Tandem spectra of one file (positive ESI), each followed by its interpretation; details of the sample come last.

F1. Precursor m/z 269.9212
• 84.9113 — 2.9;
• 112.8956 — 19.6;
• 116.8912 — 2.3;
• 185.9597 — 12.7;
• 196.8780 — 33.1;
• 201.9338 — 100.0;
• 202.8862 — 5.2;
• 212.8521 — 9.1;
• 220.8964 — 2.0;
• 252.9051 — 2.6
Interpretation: Likely inorganic or metal-containing ion. (p = 0.80). Elutes at 14 s.

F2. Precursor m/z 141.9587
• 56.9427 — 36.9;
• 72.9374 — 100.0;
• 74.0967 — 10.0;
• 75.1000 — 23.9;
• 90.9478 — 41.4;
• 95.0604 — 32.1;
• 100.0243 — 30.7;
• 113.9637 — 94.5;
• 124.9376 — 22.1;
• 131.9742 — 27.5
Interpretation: Likely inorganic or metal-containing ion. (p = 0.80). Elutes at 14 s.

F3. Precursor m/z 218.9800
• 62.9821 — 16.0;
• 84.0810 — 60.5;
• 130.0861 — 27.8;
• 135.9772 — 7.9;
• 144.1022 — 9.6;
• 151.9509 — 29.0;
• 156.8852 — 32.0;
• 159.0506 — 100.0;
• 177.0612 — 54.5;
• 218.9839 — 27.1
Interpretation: Likely inorganic or metal-containing ion. A better scan would help confirm this. (p = 0.78). Elutes at 14 s.

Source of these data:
Sample origin: Mus musculus
Mass spectrometer: Q Exactive
Preparation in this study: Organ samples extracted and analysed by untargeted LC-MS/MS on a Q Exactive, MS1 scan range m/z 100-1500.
Sample metadata: material: lung; sex: female
Study: ABX 3D Mouse Plates 22-28
Keywords: 3DMouse
Repository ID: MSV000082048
